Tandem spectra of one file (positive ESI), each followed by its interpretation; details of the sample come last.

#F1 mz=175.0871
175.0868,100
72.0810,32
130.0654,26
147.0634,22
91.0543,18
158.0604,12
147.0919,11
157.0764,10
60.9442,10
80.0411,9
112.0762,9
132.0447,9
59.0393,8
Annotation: Composition C10H11N2O+; not identified further. Energy setting: 30.

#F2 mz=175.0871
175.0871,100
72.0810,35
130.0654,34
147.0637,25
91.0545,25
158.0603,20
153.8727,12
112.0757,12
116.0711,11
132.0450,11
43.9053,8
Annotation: Composition C10H11N2O+; not identified further. Energy setting: 30.

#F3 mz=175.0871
130.0654,100 "C9H8N+ indolylmethyl (quinolinium)"
175.0870,33 "C10H11N2O+ (precursor)"
72.0809,31
118.0865,19
129.1024,15
158.0605,9 "C10H8NO+ loss of NH3"
91.0544,5 "C7H7+ loss of C3H4N2O"
87.0999,4
Annotation: [M+H]+ of C10H10N2O, probably indole-3-acetamide, NC(=O)Cc1c[nH]c2ccccc12. Energy setting: 30.
Structure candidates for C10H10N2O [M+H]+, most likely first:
  indole-3-acetamide, NC(=O)Cc1c[nH]c2ccccc12 (71%)
  N-(1H-indol-3-ylmethyl)formamide, O=CNCc1c[nH]c2ccccc12 (5%)
  something else (24%)

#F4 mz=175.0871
130.0653,100 "C9H8N+ indolylmethyl (quinolinium)"
175.0869,49 "C10H11N2O+ (precursor)"
72.0809,44
129.1024,34
118.0864,33
158.0604,15 "C10H8NO+ loss of NH3"
91.0544,6 "C7H7+ loss of C3H4N2O"
157.0764,5 "C10H9N2+ loss of H2O"
Annotation: [M+H]+ of C10H10N2O, probably indole-3-acetamide, NC(=O)Cc1c[nH]c2ccccc12. Energy setting: 30.
Structure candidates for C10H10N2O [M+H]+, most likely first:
  indole-3-acetamide, NC(=O)Cc1c[nH]c2ccccc12 (72%)
  N-(1H-indol-3-ylmethyl)formamide, O=CNCc1c[nH]c2ccccc12 (5%)
  something else (23%)

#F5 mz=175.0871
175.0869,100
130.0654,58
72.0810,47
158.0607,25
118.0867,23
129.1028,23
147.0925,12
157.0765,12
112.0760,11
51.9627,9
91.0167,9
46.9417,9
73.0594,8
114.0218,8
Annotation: Tentative composition C10H11N2O+. Energy setting: 30.

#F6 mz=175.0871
130.0653,100 "C9H8N+ indolylmethyl (quinolinium)"
175.0869,37 "C10H11N2O+ (precursor)"
72.0810,22
118.0865,19
158.0604,14 "C10H8NO+ loss of NH3"
129.1025,13
147.0922,5 "C9H11N2+ loss of CO"
Annotation: [M+H]+ of C10H10N2O, probably indole-3-acetamide, NC(=O)Cc1c[nH]c2ccccc12. Energy setting: 30.
Structure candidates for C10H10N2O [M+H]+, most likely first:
  indole-3-acetamide, NC(=O)Cc1c[nH]c2ccccc12 (71%)
  N-(1H-indol-3-ylmethyl)formamide, O=CNCc1c[nH]c2ccccc12 (5%)
  something else (24%)

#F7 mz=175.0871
130.0654,100 "C9H8N+ indolylmethyl (quinolinium)"
175.0871,42 "C10H11N2O+ (precursor)"
72.0809,23
158.0603,12 "C10H8NO+ loss of NH3"
118.0865,10
129.1024,10
91.0543,6 "C7H7+ loss of C3H4N2O"
157.0767,6 "C10H9N2+ loss of H2O"
87.1000,5
112.0760,4
Annotation: [M+H]+ of C10H10N2O, probably indole-3-acetamide, NC(=O)Cc1c[nH]c2ccccc12. Energy setting: 30.
Structure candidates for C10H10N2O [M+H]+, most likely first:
  indole-3-acetamide, NC(=O)Cc1c[nH]c2ccccc12 (72%)
  N-(1H-indol-3-ylmethyl)formamide, O=CNCc1c[nH]c2ccccc12 (5%)
  something else (23%)

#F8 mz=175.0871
175.0870,100 "C10H11N2O+ (precursor)"
130.0654,85 "C9H8N+ indolylmethyl (quinolinium)"
72.0810,47
118.0864,24
129.1028,19
158.0604,13 "C10H8NO+ loss of NH3"
132.0447,11 "C8H6NO+ loss of C2H5N"
157.0763,9 "C10H9N2+ loss of H2O"
94.0655,8 "C6H8N+ loss of C4H3NO"
91.0545,8 "C7H7+ loss of C3H4N2O"
147.0910,6 "C9H11N2+ loss of CO"
59.0904,6
Annotation: [M+H]+ of C10H10N2O, probably indole-3-acetamide, NC(=O)Cc1c[nH]c2ccccc12. Energy setting: 30.
Structure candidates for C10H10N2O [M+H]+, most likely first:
  indole-3-acetamide, NC(=O)Cc1c[nH]c2ccccc12 (72%)
  N-(1H-indol-3-ylmethyl)formamide, O=CNCc1c[nH]c2ccccc12 (5%)
  something else (23%)

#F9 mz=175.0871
130.0654,100 "C9H8N+ indolylmethyl (quinolinium)"
175.0870,50 "C10H11N2O+ (precursor)"
72.0809,38
129.1026,29
118.0866,26
158.0604,15 "C10H8NO+ loss of NH3"
70.0652,4 "C4H8N+ loss of C6H3NO"
147.0922,4 "C9H11N2+ loss of CO"
Annotation: [M+H]+ of C10H10N2O, probably indole-3-acetamide, NC(=O)Cc1c[nH]c2ccccc12. Energy setting: 30.
Structure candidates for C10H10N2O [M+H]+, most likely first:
  indole-3-acetamide, NC(=O)Cc1c[nH]c2ccccc12 (71%)
  N-(1H-indol-3-ylmethyl)formamide, O=CNCc1c[nH]c2ccccc12 (5%)
  something else (24%)

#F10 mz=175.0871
175.0869,100 "C10H11N2O+ (precursor)"
91.0542,42 "C7H7+ loss of C3H4N2O"
72.0810,22
158.0602,19 "C10H8NO+ loss of NH3"
130.0654,17 "C9H8N+ loss of CH3NO"
147.0926,12 "C9H11N2+ loss of CO"
70.0652,10 "C4H8N+ loss of C6H3NO"
129.1025,10
118.0862,9
129.0570,9 "C9H7N+•"
112.0760,8
124.8691,7
115.9895,7
116.1050,7
40.0123,7
Annotation: Tentative composition C10H11N2O+. Energy setting: 30.

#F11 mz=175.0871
130.0654,100 "C9H8N+ indolylmethyl (quinolinium)"
175.0869,53 "C10H11N2O+ (precursor)"
158.0604,26 "C10H8NO+ loss of NH3"
72.0809,19
118.0863,10
91.0545,10 "C7H7+ loss of C3H4N2O"
147.0638,9
129.1026,6
87.1000,4
Annotation: [M+H]+ of C10H10N2O, probably indole-3-acetamide, NC(=O)Cc1c[nH]c2ccccc12. Energy setting: 30.
Structure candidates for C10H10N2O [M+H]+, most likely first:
  indole-3-acetamide, NC(=O)Cc1c[nH]c2ccccc12 (71%)
  N-(1H-indol-3-ylmethyl)formamide, O=CNCc1c[nH]c2ccccc12 (5%)
  something else (24%)

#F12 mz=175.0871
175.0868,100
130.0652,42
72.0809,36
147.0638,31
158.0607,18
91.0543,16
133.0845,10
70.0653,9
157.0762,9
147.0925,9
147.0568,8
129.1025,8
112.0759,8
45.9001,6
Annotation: Ion C10H11N2O+, likely [M+H]+ of C10H10N2O; structure open. Energy setting: 30.

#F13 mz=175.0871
130.0655,100 "C9H8N+ loss of CH3NO"
175.0871,64 "C10H11N2O+ (precursor)"
118.0865,33
72.0810,32
129.1023,26
158.0603,16 "C10H8NO+ loss of NH3"
132.0447,11 "C8H6NO+ loss of C2H5N"
91.0545,8 "C7H7+ loss of C3H4N2O"
147.0916,8 "C9H11N2+ loss of CO"
129.0974,7
93.9129,6
101.1353,5
42.9702,5
58.9482,5
63.9823,5
70.9789,5
41.0650,4
Annotation: [M+H]+ of C10H10N2O; best candidate, uncertain: indole-3-acetamide, NC(=O)Cc1c[nH]c2ccccc12. Energy setting: 30.
Structure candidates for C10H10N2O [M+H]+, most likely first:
  indole-3-acetamide, NC(=O)Cc1c[nH]c2ccccc12 (70%)
  N-(1H-indol-3-ylmethyl)formamide, O=CNCc1c[nH]c2ccccc12 (5%)
  something else (25%)

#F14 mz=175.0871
130.0655,100 "C9H8N+ indolylmethyl (quinolinium)"
175.0870,88 "C10H11N2O+ (precursor)"
72.0810,48
129.1027,31
118.0865,30
158.0607,25 "C10H8NO+ loss of NH3"
112.0759,10
147.0921,9 "C9H11N2+ loss of CO"
133.0845,9
132.0447,8 "C8H6NO+ loss of C2H5N"
123.8942,8
91.0544,8 "C7H7+ loss of C3H4N2O"
67.9551,7
70.0227,6
48.9696,6
Annotation: [M+H]+ of C10H10N2O, probably indole-3-acetamide, NC(=O)Cc1c[nH]c2ccccc12. Energy setting: 30.
Structure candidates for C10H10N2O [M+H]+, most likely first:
  indole-3-acetamide, NC(=O)Cc1c[nH]c2ccccc12 (71%)
  N-(1H-indol-3-ylmethyl)formamide, O=CNCc1c[nH]c2ccccc12 (5%)
  something else (24%)

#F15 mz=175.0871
175.0870,100 "C10H11N2O+ (precursor)"
130.0653,84 "C9H8N+ indolylmethyl (quinolinium)"
72.0809,36
129.1026,33
118.0865,24
158.0604,22 "C10H8NO+ loss of NH3"
157.0765,15 "C10H9N2+ loss of H2O"
91.0545,13 "C7H7+ loss of C3H4N2O"
112.0760,12
161.8673,9
134.9960,9
143.9057,9
80.8935,8
117.9838,8
Annotation: [M+H]+ of C10H10N2O, probably indole-3-acetamide, NC(=O)Cc1c[nH]c2ccccc12. Energy setting: 30.
Structure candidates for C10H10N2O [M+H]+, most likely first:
  indole-3-acetamide, NC(=O)Cc1c[nH]c2ccccc12 (71%)
  N-(1H-indol-3-ylmethyl)formamide, O=CNCc1c[nH]c2ccccc12 (5%)
  something else (24%)

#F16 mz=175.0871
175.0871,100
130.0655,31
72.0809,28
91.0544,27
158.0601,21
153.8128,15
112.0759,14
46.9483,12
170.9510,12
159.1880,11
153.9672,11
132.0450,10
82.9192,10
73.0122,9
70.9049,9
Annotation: Composition C10H11N2O+; not identified further. A better scan would help confirm this. Energy setting: 30.

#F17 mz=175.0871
130.0653,100 "C9H8N+ indolylmethyl (quinolinium)"
175.0870,74 "C10H11N2O+ (precursor)"
72.0810,30
158.0606,21 "C10H8NO+ loss of NH3"
147.0640,12
91.0544,11 "C7H7+ loss of C3H4N2O"
147.0920,10 "C9H11N2+ loss of CO"
118.0867,9
157.0765,9 "C10H9N2+ loss of H2O"
112.0760,7
69.9457,5
Annotation: [M+H]+ of C10H10N2O, probably indole-3-acetamide, NC(=O)Cc1c[nH]c2ccccc12. Energy setting: 30.
Structure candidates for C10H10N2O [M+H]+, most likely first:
  indole-3-acetamide, NC(=O)Cc1c[nH]c2ccccc12 (70%)
  N-(1H-indol-3-ylmethyl)formamide, O=CNCc1c[nH]c2ccccc12 (5%)
  something else (25%)

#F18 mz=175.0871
130.0654,100 "C9H8N+ indolylmethyl (quinolinium)"
175.0871,32 "C10H11N2O+ (precursor)"
72.0809,30
118.0865,19
129.1025,17
158.0605,14 "C10H8NO+ loss of NH3"
87.0999,5
Annotation: [M+H]+ of C10H10N2O, probably indole-3-acetamide, NC(=O)Cc1c[nH]c2ccccc12. Energy setting: 30.
Structure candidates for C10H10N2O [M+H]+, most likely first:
  indole-3-acetamide, NC(=O)Cc1c[nH]c2ccccc12 (72%)
  N-(1H-indol-3-ylmethyl)formamide, O=CNCc1c[nH]c2ccccc12 (5%)
  something else (23%)

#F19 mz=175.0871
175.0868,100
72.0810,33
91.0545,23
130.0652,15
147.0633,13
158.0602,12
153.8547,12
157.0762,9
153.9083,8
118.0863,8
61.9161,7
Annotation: Ion C10H11N2O+, likely [M+H]+ of C10H10N2O; structure open. Energy setting: 30.

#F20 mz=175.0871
130.0654,100 "C9H8N+ indolylmethyl (quinolinium)"
72.0809,34
175.0870,33 "C10H11N2O+ (precursor)"
129.1023,28
118.0864,23
158.0606,15 "C10H8NO+ loss of NH3"
112.0760,5
Annotation: [M+H]+ of C10H10N2O, probably indole-3-acetamide, NC(=O)Cc1c[nH]c2ccccc12. Energy setting: 30.
Structure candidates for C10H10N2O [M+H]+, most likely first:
  indole-3-acetamide, NC(=O)Cc1c[nH]c2ccccc12 (72%)
  N-(1H-indol-3-ylmethyl)formamide, O=CNCc1c[nH]c2ccccc12 (5%)
  something else (23%)

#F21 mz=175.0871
130.0654,100 "C9H8N+ indolylmethyl (quinolinium)"
175.0870,47 "C10H11N2O+ (precursor)"
72.0809,38
129.1025,33
118.0865,32
158.0605,15 "C10H8NO+ loss of NH3"
157.0762,6 "C10H9N2+ loss of H2O"
147.0923,5 "C9H11N2+ loss of CO"
112.0759,4
Annotation: [M+H]+ of C10H10N2O, probably indole-3-acetamide, NC(=O)Cc1c[nH]c2ccccc12. Energy setting: 30.
Structure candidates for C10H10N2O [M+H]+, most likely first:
  indole-3-acetamide, NC(=O)Cc1c[nH]c2ccccc12 (72%)
  N-(1H-indol-3-ylmethyl)formamide, O=CNCc1c[nH]c2ccccc12 (5%)
  something else (23%)

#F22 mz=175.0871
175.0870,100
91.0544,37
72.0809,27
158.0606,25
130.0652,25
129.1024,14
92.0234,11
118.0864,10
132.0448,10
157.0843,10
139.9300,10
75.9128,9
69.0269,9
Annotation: [M+H]+ of C10H10N2O; best candidate, uncertain: indole-3-acetamide, NC(=O)Cc1c[nH]c2ccccc12. Energy setting: 30.

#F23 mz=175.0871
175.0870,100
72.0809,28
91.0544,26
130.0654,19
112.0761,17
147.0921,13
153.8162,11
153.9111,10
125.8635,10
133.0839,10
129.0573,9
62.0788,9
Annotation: Composition C10H11N2O+; not identified further. A better scan would help confirm this. Energy setting: 30.

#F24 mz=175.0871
175.0868,100 "C10H11N2O+ (precursor)"
91.0543,28 "C7H7+ loss of C3H4N2O"
158.0602,18 "C10H8NO+ loss of NH3"
147.0920,16 "C9H11N2+ loss of CO"
130.0654,15 "C9H8N+ loss of CH3NO"
72.0809,14
129.1024,9
70.0652,9 "C4H8N+ loss of C6H3NO"
112.0765,9
55.0300,9 "C2H3N2+ loss of C8H8O"
40.0674,8
52.9167,8
Annotation: Tentative composition C10H11N2O+. Energy setting: 30.

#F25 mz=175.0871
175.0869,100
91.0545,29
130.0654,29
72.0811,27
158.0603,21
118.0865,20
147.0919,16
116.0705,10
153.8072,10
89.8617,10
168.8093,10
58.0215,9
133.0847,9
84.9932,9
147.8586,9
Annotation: Composition C10H11N2O+; not identified further. A better scan would help confirm this. Energy setting: 30.

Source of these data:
Species: Bacteroides uniformis
Mass spectrometer: Thermo Orbitrap Exploris 480
Sample metadata: material: culture supernatant; medium: tryptic soy broth; strain: strain A8; sample source: Human gut bacteria; chromatography: Reversed phase; CORTECS UPLC T3 (50 x 2.1mm, 1.6um); condition: Control
Project: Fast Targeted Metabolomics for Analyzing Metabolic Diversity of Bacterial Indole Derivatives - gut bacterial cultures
